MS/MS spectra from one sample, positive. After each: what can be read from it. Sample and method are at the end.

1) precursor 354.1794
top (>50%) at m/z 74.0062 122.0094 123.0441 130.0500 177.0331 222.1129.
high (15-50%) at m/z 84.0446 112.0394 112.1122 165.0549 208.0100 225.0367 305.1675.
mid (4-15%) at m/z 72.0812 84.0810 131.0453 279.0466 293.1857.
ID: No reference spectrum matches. No confident formula. Low-mass fragments fit 130.0500 C5H8NO3+, 123.0441 C7H7O2+, 112.1122 C7H14N+, 112.0394 C5H6NO2+, 84.0810 C5H10N+, 84.0446 C4H6NO+, 72.0812 C4H10N+. tR 453 s.

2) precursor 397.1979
top (>50%) at m/z 177.0549 [C10H9O3+] 343.1661 [C19H23N2O4+ (loss of 3 H2O)].
high (15-50%) at m/z 70.0655 [C4H8N+] 72.0812 [C4H10N+] 86.0967 [C5H12N+] 145.0286 [C9H5O2+].
mid (4-15%) at m/z 84.0810 [C5H10N+] 110.0714 116.0707 [C5H10NO2+] 117.0339 [C8H5O+] 120.0810 [C8H10N+] 129.1025 [C6H13N2O+] 136.0764 [C8H10NO+] 150.0916 [C9H12NO+] 167.1182 [C9H15N2O+] 213.1227 [C10H17N2O3+] 248.1290 [C14H18NO3+] 265.1561 [C14H21N2O3+].
ID: C19H29N2O7+; most likely C19H28N2O7 as [M+H]+. No structure assigned. This scan alone may not settle the call. tR 463 s.

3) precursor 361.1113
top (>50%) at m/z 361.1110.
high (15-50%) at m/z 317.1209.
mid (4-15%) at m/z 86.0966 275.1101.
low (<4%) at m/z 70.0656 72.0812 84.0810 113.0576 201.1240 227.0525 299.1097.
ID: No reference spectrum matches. No confident formula. Precursor loses CO2 to 317.1209, C3H2O3 to 275.1101. Low-mass fragments fit 86.0966 C5H12N+, 72.0812 C4H10N+, 70.0656 C4H8N+. tR 475 s.

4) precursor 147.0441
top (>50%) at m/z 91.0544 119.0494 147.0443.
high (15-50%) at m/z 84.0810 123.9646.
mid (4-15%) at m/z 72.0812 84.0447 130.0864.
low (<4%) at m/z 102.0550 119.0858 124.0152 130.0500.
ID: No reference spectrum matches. No confident formula. Precursor loses CO to 119.0494. Low-mass fragments fit 91.0544 C7H7+, 84.0810 C5H10N+, 84.0447 C4H6NO+. tR 460 s.

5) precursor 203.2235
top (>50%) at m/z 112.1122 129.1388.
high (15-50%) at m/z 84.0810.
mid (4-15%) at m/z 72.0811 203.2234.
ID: [M+H]+ of C10H26N4: Spermine, NCCCNCCCCNCCCN. Some main peaks are unassigned, so the spectrum may be mixed. tR 466 s.

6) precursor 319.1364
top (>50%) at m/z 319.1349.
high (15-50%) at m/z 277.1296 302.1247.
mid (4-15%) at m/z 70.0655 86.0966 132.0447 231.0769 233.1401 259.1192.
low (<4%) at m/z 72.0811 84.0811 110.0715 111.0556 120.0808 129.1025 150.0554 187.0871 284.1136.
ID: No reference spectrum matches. No confident formula. Low-mass fragments fit 111.0556 C5H7N2O+, 86.0966 C5H12N+, 84.0811 C5H10N+, 70.0655 C4H8N+. tR 455 s.

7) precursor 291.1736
top (>50%) at m/z 84.0810 [C5H10N+] 132.0843 [C6H14NS+].
high (15-50%) at m/z 291.1732 [C13H27N2O3S+ (precursor)].
ID: C13H27N2O3S+; most likely C13H26N2O3S as [M+H]+. No structure assigned. This scan alone may not settle the call. tR 470 s.

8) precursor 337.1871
top (>50%) at m/z 175.0393 [C10H7O3+] 207.0656 [C11H11O4+] 337.1871 [C16H25N4O4+ (precursor)].
high (15-50%) at m/z 114.1027 [C5H12N3+] 119.0493 [C8H7O+] 146.0602 [C9H8NO+] 147.0442 [C9H7O2+].
mid (4-15%) at m/z 72.0811 [C4H10N+] 84.0810 [C5H10N+] 86.0966 [C5H12N+] 91.0543 [C7H7+] 120.0809 [C8H10N+] 131.1292 [C5H15N4+] 188.0710 [C11H10NO2+] 193.0499 [C10H9O4+] 229.0977 [C13H13N2O2+] 302.1022 320.1607 [C16H22N3O4+ (loss of NH3)].
ID: [M+H]+ of C16H24N4O4; probably Sinapoylagmatine, COc1cc(C=CC(=O)NCCCCN=C(N)N)cc(OC)c1O or a near isomer. tR 463 s.
Possible structures for C16H24N4O4 [M+H]+ (probability): Sinapoylagmatine, COc1cc(C=CC(=O)NCCCCN=C(N)N)cc(OC)c1O: 0.17 | other: 0.83

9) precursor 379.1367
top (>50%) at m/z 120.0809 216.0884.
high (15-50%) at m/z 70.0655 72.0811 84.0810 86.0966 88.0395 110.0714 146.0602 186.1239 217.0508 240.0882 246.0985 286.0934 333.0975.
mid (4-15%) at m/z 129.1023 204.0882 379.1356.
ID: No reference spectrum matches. Formula candidates: C15H19N6O6+ (score 0.61, explains 100%). The first would be C15H18N6O6 as [M+H]+. If C15H19N6O6+: peaks explained: 286.0934 C13H12N5O3+, 240.0882 C12H10N5O+, 216.0884 C10H10N5O+, 204.0882 C9H10N5O+, 146.0602 C9H8NO+, 129.1023 C6H13N2O+, 120.0809 C8H10N+, 110.0714 C5H8N3+, 88.0395 C3H6NO2+, 86.0966 C5H12N+, 84.0810 C5H10N+, 72.0811 C4H10N+, 70.0655 C4H8N+. tR 476 s.

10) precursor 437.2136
top (>50%) at m/z 353.1715 [C17H25N2O6+ (loss of CH8O4)].
high (15-50%) at m/z 86.0966 [C5H12N+] 162.0763 [C6H12NO4+] 164.1073 [C10H14NO+] 230.1390 [C11H20NO4+] 401.1927 [C18H29N2O8+ (loss of 2 H2O)].
mid (4-15%) at m/z 81.0338 [C5H5O+] 84.0446 [C4H6NO+] 108.0446 [C6H6NO+] 135.0806 [C9H11O+] 144.0658 [C6H10NO3+] 194.1179 [C11H16NO2+] 196.1337 [C11H18NO2+] 212.1286 [C11H18NO3+] 240.0871 [C11H14NO5+] 275.1603 [C12H23N2O5+] 383.1820 [C18H27N2O7+ (loss of 3 H2O)] 419.2026 [C18H31N2O9+ (loss of H2O)].
ID: C18H33N2O10+; most likely C18H32N2O10 as [M+H]+. No structure assigned. Class: Carboxylic acids and derivatives. tR 454 s.

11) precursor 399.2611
top (>50%) at m/z 70.0655 [C4H8N+] 84.0810 [C5H10N+] 183.1495 [C10H19N2O+].
high (15-50%) at m/z 86.0966 [C5H12N+] 127.1231 [C7H15N2+] 205.0499 [C11H9O4+] 211.1445 [C11H19N2O2+].
mid (4-15%) at m/z 108.0446 [C6H6NO+] 189.1236 [C8H17N2O3+] 301.1181 399.2612 [C19H35N4O5+ (precursor)].
low (<4%) at m/z 120.0811 147.0442 199.1809 227.1758 236.0924 324.2283.
ID: C19H35N4O5+; most likely C19H34N4O5 as [M+H]+. No structure assigned. This scan alone may not settle the call. tR 473 s.
Possible structures for C19H34N4O5 [M+H]+ (probability): CCC(C)C(NC(=O)C1CCCN1C(=O)C(NC(=O)C(C)N)C(C)C)C(=O)O: 0.16 | CC(C)CC(NC(=O)C1CCCN1C(=O)C(NC(=O)C(C)N)C(C)C)C(=O)O (in silico): 0.04 | other: 0.80

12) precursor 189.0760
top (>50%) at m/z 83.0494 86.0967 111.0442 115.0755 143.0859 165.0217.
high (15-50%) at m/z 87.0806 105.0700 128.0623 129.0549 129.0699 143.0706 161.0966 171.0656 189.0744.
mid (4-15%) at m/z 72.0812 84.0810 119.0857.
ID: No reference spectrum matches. No confident formula. Precursor loses H2O to 171.0656, CH2O2 to 143.0706, C2H4O2 to 129.0549, C2H2O3 to 115.0755. Low-mass fragments fit 171.0656 C8H11O4+, 143.0706 C7H11O3+, 129.0549 C6H9O3+, 119.0857 C9H11+, 115.0755 C6H11O2+, 111.0442 C6H7O2+, 87.0806 C5H11O+, 84.0810 C5H10N+, 83.0494 C5H7O+. tR 473 s.

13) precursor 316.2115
top (>50%) at m/z 216.1235 [C10H18NO4+] 316.2121 [C16H30NO5+ (precursor)].
high (15-50%) at m/z 86.0966 [C5H12N+] 102.0915 [C5H12NO+] 159.0655 [C7H11O4+] 176.0920 [C7H14NO4+].
mid (4-15%) at m/z 70.0655 [C4H8N+] 72.0812 [C4H10N+] 81.0701 [C6H9+] 84.0810 [C5H10N+] 85.0650 [C5H9O+] 99.0442 [C5H7O2+] 115.0391 [C5H7O3+] 116.0708 [C5H10NO2+] 123.1169 [C9H15+] 173.1285 199.1808.
low (<4%) at m/z 227.1760.
ID: Tentatively COC(=O)CCC(=O)OCCN1C(C)(C)CC(O)CC1(C)C (C16H29NO5, [M+H]+). tR 452 s.
Possible structures for C16H29NO5 [M+H]+ (probability): COC(=O)CCC(=O)OCCN1C(C)(C)CC(O)CC1(C)C: 0.56 | C=C(CC(=O)OC)OOCCN1C(C)(C)CC(O)CC1(C)C: 0.04 | other: 0.40

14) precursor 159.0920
top (>50%) at m/z 132.0810 [C9H10N+ (loss of HCN)] 159.0921 [C10H11N2+ (precursor)].
high (15-50%) at m/z 130.0654 [C9H8N+ (loss of CH3N)] 142.0654 [C10H8N+ (loss of NH3)].
mid (4-15%) at m/z 115.0544 [C9H7+ (loss of CH4N2)] 117.0575 128.9510 146.9616.
low (<4%) at m/z 72.9376 90.9478 125.9610 135.9457 153.9562.
ID: C10H11N2+; most likely C10H10N2 as [M+H]+. No structure assigned. tR 453 s.
Possible structures for C10H10N2 [M+H]+ (probability): 1,2,3,4-tetrahydropyrrolo[2,3-b]indole, c1ccc2c3c([nH]c2c1)NCC3: 0.15 | other: 0.85

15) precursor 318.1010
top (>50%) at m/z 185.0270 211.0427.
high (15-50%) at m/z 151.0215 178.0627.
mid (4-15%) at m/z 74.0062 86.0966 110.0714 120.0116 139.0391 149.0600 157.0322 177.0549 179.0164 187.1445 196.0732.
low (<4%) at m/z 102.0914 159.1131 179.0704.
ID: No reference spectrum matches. Formula candidates: C13H20NO6S+ (score 0.34, explains 86%). Low-mass fragments fit 139.0391 C7H7O3+, 86.0966 C5H12N+. tR 462 s.

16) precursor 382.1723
top (>50%) at m/z 90.0551 [C3H8NO2+] 220.1185 [C9H18NO5+].
high (15-50%) at m/z 110.0715 202.1076 [C9H16NO4+].
mid (4-15%) at m/z 70.0655 [C4H8N+] 72.0811 [C4H10N+] 85.0287 [C4H5O2+] 86.0966 [C5H12N+] 116.0343 [C4H6NO3+] 124.0758 [C7H10NO+] 136.0759 [C8H10NO+] 178.1340 184.0970 [C9H14NO3+] 223.1558 251.1505.
low (<4%) at m/z 98.0237 103.0755 142.0864.
ID: [M+H]+ of C15H27NO10; a weak lead is CC(C)(COC1OC(CO)C(O)C(O)C1O)C(O)C(=O)NCCC(=O)O or something close to it. tR 452 s.
Possible structures for C15H27NO10 [M+H]+ (probability): CC(C)(COC1OC(CO)C(O)C(O)C1O)C(O)C(=O)NCCC(=O)O: 0.22 | other: 0.78

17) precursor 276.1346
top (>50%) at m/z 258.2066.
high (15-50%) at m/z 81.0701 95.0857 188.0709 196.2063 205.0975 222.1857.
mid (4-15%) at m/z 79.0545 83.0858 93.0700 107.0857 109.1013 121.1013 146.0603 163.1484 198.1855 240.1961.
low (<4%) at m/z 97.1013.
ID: Composition C14H18N3O3+; not identified further. tR 463 s.

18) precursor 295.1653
top (>50%) at m/z 72.0812 [C4H10N+] 136.0759 [C8H10NO+] 196.0971 [C10H14NO3+ (loss of C5H9NO)].
high (15-50%) at m/z 102.0915 [C5H12NO+] 123.1169 [C9H15+] 137.0599 [C8H9O2+] 179.0705 [C10H11O3+].
mid (4-15%) at m/z 81.0702 [C6H9+] 84.0811 [C5H10N+] 119.0493 [C8H7O+] 143.0943 145.0498 [C6H9O4+] 147.0442 [C9H7O2+] 193.1389 202.1076 [C9H16NO4+ (loss of C6H7N)] 207.0656 [C11H11O4+ (loss of C4H12N2)] 216.1233 [C10H18NO4+ (loss of C5H5N)] 295.1653 [C15H23N2O4+ (precursor)].
ID: [M+H]+ of C15H22N2O4; a weak lead is COC(=O)C(Cc1ccc(O)cc1)NC(=O)C(N)C(C)C or something close to it. Class: Carboxylic acids and derivatives. tR 468 s.
Possible structures for C15H22N2O4 [M+H]+ (probability): COC(=O)C(Cc1ccc(O)cc1)NC(=O)C(N)C(C)C: 0.52 | other: 0.48

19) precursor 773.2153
top (>50%) at m/z 303.0497 [C15H11O7+].
mid (4-15%) at m/z 71.0495 [C4H7O+] 85.0286 [C4H5O2+] 465.1034 [C21H21O12+].
low (<4%) at m/z 129.0547.
ID: C33H41O21+; most likely C33H40O21 as [M+H]+. No structure assigned. Class: Flavonoids. tR 473 s.
Possible structures for C33H40O21 [M+H]+ (probability): CC1OC(OC2C(Oc3c(-c4ccc(O)c(O)c4)oc4cc(OC5OC(CO)C(O)C(O)C5O)cc(O)c4c3=O)OC(CO)C(O)C2O)C(O)C(O)C1O: 0.08 | CC1OC(OCC2OC(Oc3c(-c4ccc(O)cc4)oc4cc(O)c(OC5OC(CO)C(O)C(O)C5O)c(O)c4c3=O)C(O)C(O)C2O)C(O)C(O)C1O: 0.04 | CC1OC(OCC2OC(Oc3cc(O)c4c(=O)c(OC5OC(CO)C(O)C(O)C5O)c(-c5ccc(O)c(O)c5)oc4c3)C(O)C(O)C2O)C(O)C(O)C1O: 0.03 | other: 0.85

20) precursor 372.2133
top (>50%) at m/z 95.0605 [C5H7N2+] 210.1605 [C11H20N3O+].
high (15-50%) at m/z 112.0871 [C5H10N3+] 372.2136 [C17H30N3O6+ (precursor)].
mid (4-15%) at m/z 70.0655 [C4H8N+] 192.1497 [C11H18N3+].
low (<4%) at m/z 86.0966.
ID: C17H30N3O6+; most likely C17H29N3O6 as [M+H]+. No structure assigned. tR 457 s.
Possible structures for C17H29N3O6 [M+H]+ (probability): CCCCCC(=O)NCCc1cncn1C1OC(CO)C(O)C(O)C1O (in silico): 0.13 | other: 0.87

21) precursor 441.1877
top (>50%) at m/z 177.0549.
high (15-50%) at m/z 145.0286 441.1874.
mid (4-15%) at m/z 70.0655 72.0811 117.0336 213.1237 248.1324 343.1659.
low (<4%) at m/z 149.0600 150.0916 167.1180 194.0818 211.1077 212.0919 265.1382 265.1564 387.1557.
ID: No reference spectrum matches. Formula candidates: C20H29N2O9+ (score 0.41, explains 89%). Low-mass fragments fit 72.0811 C4H10N+, 70.0655 C4H8N+. tR 469 s.

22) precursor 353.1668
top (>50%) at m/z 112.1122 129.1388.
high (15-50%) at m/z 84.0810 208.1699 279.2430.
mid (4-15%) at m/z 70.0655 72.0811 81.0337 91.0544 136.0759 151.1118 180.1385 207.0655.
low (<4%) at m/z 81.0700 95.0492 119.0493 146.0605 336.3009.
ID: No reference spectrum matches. No confident formula. Low-mass fragments fit 151.1118 C10H15O+, 136.0759 C8H10NO+, 129.1388 C7H17N2+, 112.1122 C7H14N+, 84.0810 C5H10N+, 81.0337 C5H5O+, 72.0811 C4H10N+. tR 471 s.

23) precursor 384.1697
top (>50%) at m/z 83.0858 [C6H11+].
high (15-50%) at m/z 101.0963 [C6H13O+] 205.0897 [C9H17O3S+] 300.1263 [C14H22NO4S+ (loss of CH8O4)] 348.1483 [C15H26NO6S+ (loss of 2 H2O)].
mid (4-15%) at m/z 70.0655 [C4H8N+] 105.0007 [C3H5O2S+] 222.1163 [C9H20NO3S+] 366.1590 [C15H28NO7S+ (loss of H2O)].
low (<4%) at m/z 86.9901 103.0577 159.0840 184.0605 187.0789 330.1371.
ID: C15H30NO8S+; most likely C15H29NO8S as [M+H]+. No structure assigned. This scan alone may not settle the call. tR 468 s.
Possible structures for C15H29NO8S [M+H]+ (probability): NC(CSCCCCCCOC1OC(CO)C(O)C(O)C1O)C(=O)O (in silico): 0.14 | other: 0.86

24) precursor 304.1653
top (>50%) at m/z 72.0811 [C4H10N+] 188.0708 [C11H10NO2+] 205.0975 [C11H13N2O2+ (loss of C5H9NO)] 268.2271 286.2376.
high (15-50%) at m/z 81.0701 [C6H9+] 95.0856 [C7H11+] 146.0602 [C9H8NO+] 250.2168.
mid (4-15%) at m/z 79.0546 [C6H7+] 93.0700 [C7H9+] 107.0856 [C8H11+] 109.1014 [C8H13+] 121.1013 [C9H13+] 133.1013 [C10H13+] 144.0810 [C10H10N+] 159.0919 [C10H11N2+] 304.1661 [C16H22N3O3+ (precursor)].
ID: [M+H]+ of C16H21N3O3; probably Val-trp, CC(C)C(N)C(=O)NC(Cc1c[nH]c2ccccc12)C(=O)O or a near isomer. Class: Carboxylic acids and derivatives. tR 475 s.
Possible structures for C16H21N3O3 [M+H]+ (probability): Val-trp, CC(C)C(N)C(=O)NC(Cc1c[nH]c2ccccc12)C(=O)O: 0.29 | 2-(2-aminopentanoylamino)-3-(1H-indol-3-yl)propanoic acid, CCCC(N)C(=O)NC(Cc1c[nH]c2ccccc12)C(=O)O: 0.19 | other: 0.52

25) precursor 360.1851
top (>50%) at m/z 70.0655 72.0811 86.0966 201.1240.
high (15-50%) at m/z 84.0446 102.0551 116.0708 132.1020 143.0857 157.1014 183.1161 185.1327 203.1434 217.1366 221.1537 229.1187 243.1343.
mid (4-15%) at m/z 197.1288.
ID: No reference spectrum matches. No confident formula. Low-mass fragments fit 157.1014 C12H13+, 143.0857 C11H11+, 132.1020 C6H14NO2+, 116.0708 C5H10NO2+, 102.0551 C4H8NO2+, 86.0966 C5H12N+, 84.0446 C4H6NO+, 72.0811 C4H10N+, 70.0655 C4H8N+. tR 472 s.

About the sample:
Study organism: Solanum lycopersicum
Mass spectrometer: Q Exactive
This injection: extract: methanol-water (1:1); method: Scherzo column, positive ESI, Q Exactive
Data set: Tomato Endophyte Positive Mode
Repository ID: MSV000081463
